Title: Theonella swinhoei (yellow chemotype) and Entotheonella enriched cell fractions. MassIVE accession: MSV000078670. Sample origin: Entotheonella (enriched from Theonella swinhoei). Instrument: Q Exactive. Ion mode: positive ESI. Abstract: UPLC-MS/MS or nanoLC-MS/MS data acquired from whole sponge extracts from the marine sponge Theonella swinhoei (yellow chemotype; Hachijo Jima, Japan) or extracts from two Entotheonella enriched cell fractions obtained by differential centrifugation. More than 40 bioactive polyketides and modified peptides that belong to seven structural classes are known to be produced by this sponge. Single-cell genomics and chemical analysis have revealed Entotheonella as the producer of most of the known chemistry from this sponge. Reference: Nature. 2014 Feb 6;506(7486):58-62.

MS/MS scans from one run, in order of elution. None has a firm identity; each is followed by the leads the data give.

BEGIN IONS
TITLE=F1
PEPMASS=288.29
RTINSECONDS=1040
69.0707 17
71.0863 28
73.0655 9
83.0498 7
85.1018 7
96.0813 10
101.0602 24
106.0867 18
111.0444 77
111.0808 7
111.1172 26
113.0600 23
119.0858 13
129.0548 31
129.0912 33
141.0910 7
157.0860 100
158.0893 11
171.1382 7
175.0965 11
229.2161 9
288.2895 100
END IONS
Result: Low-mass fragments fit 106.0867 C4H12NO2+, 85.1018 C6H13+, 83.0498 C5H7O+, 73.0655 C4H9O+, 71.0863 C5H11+, 69.0707 C5H9+.

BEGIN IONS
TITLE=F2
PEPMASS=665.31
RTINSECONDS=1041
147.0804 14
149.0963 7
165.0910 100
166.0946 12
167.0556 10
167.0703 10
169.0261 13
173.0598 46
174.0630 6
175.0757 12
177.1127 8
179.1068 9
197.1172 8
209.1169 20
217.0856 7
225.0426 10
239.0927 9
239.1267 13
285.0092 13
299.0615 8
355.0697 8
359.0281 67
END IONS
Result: Low-mass fragments fit 149.0963 C10H13O+.

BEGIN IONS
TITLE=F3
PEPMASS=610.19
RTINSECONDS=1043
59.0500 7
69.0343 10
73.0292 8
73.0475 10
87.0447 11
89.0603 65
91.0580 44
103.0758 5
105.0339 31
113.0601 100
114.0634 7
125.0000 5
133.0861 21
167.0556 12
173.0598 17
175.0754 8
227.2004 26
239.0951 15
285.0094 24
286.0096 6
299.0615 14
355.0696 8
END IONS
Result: Low-mass fragments fit 113.0601 C6H9O2+, 89.0603 C4H9O2+, 87.0447 C4H7O2+, 73.0292 C3H5O2+, 69.0343 C4H5O+, 59.0500 C3H7O+.
